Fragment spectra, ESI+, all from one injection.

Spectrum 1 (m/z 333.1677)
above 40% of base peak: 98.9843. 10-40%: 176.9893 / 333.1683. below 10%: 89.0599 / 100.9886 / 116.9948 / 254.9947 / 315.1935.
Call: Ion C17H26NaO5+, likely [M+Na]+ of C17H26O5; structure open. A better scan would help confirm this. tR 564 s.

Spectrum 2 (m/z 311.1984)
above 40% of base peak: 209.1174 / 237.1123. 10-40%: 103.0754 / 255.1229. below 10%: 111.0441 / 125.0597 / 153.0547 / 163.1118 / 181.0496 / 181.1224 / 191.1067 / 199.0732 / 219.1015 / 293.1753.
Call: By mass alone: 153.0547 C8H9O3+, 103.0754 C5H11O2+. tR 563 s.

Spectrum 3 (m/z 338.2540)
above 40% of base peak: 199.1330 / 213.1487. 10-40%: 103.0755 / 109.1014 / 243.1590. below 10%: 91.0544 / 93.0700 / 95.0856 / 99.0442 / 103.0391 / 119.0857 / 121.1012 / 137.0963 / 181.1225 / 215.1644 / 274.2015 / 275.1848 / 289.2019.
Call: Ion C16H36NO6+, likely [M+NH4]+ of C16H32O6; structure open. Some main peaks are unassigned, so the spectrum may be mixed. tR 563 s.

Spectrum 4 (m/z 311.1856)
above 40% of base peak: 209.1173 [C12H17O3+ (C5H10O2 lost)] / 237.1122 [C13H17O4+ (C4H10O lost)]. 10-40%: 103.0754 [C5H11O2+] / 255.1228 [C13H19O5+ (C4H8 lost)]. below 10%: 111.0441 / 125.0597 / 153.0547 [C8H9O3+ (C9H18O2 lost)] / 163.1117 / 181.0495 [C9H9O4+ (C8H18O lost)] / 181.1223 / 191.1067 [C12H15O2+ (C5H12O3 lost)] / 199.0732 / 219.1015 / 293.1750 [C17H25O4+ (H2O lost)] / 311.1857 [precursor].
Call: Ion formula probably C17H27O5+. tR 562 s.

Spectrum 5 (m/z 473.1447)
above 40% of base peak: 149.0235 [C8H5O3+] / 163.0755 [C10H11O2+] / 164.0789 / 193.0496 [C10H9O4+] / 429.1182 [C22H21O9+ (C2H4O lost)] / 473.1450 [precursor]. 10-40%: 105.0336 [C7H5O+] / 106.0369 / 111.0442 [C6H7O2+] / 155.0704 [C8H11O3+] / 169.0861 [C9H13O3+] / 173.0810 [C8H13O4+] / 217.1070 [C10H17O5+] / 275.1492 / 276.1527 / 281.1021 [C14H17O6+ (C10H8O4 lost)] / 341.0664 [C18H13O7+ (C6H12O3 lost)] / 385.0923 [C20H17O8+ (C4H8O2 lost)].
Call: Tentatively O=C1OCCOCCOC(=O)c2ccc(cc2)C(=O)OCCOCCOC(=O)c2ccc1cc2 or a related isomer (C24H24O10, [M+H]+). tR 560 s.
Candidates for C24H24O10 [M+H]+, with the chance of each: 26% O=C1OCCOCCOC(=O)c2ccc(cc2)C(=O)OCCOCCOC(=O)c2ccc1cc2; 6% O=C1OCCOCCOC(=O)c2ccccc2C(=O)OCCOCCOC(=O)c2ccccc21; 68% none of these

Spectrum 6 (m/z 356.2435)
above 40% of base peak: 93.0700 [C7H9+] / 97.0650 [C6H9O+] / 117.0546 [C5H9O3+] / 151.1122 [C10H15O+] / 153.0914 [C9H13O2+] / 165.0913 [C10H13O2+ (C9H21NO3 lost)] / 209.1169 [C12H17O3+ (C7H17NO2 lost)] / 237.1120 / 315.1101. 10-40%: 95.0857 [C7H11+] / 103.0755 [C5H11O2+] / 111.0806 [C7H11O+] / 133.1011 [C10H13+] / 179.1070 [C11H15O2+ (C8H19NO3 lost)] / 183.1016 [C10H15O3+ (C9H19NO2 lost)] / 199.0739 / 311.1840 / 321.2097.
Call: Ion formula probably C19H34NO5+. A better scan would help confirm this. tR 564 s.

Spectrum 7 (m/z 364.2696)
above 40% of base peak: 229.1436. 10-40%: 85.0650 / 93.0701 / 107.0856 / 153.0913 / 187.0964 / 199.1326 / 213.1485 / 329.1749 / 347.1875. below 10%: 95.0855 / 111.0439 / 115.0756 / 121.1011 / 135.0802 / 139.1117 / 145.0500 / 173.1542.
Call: Ion C18H38NO6+, likely [M+NH4]+ of C18H34O6; structure open. tR 561 s.

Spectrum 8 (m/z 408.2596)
above 40% of base peak: 117.0547 [C5H9O3+] / 315.1806 [C16H27O6+ (C3H11NO2 lost)]. 10-40%: 199.1328 [C11H19O3+] / 271.1544. below 10%: 87.0442 [C4H7O2+] / 95.0859 / 103.0753 / 107.0856 / 109.1014 [C8H13+] / 111.0439 / 119.0854 / 155.0705 / 155.1063 / 173.0816 [C8H13O4+] / 173.1174 [C9H17O3+] / 181.1227 / 187.0971 / 217.1071 [C10H17O5+ (C9H21NO3 lost)].
Call: Ion C19H38NO8+, likely [M+NH4]+ of C19H34O8; structure open. tR 563 s.

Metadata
Source given for the study: environmental samples
Mass spectrometer: Q Exactive
Setting: coral reef
Material: reef water dissolved organic matter
Title: Moorea2021 Diel PearlJam Recharge
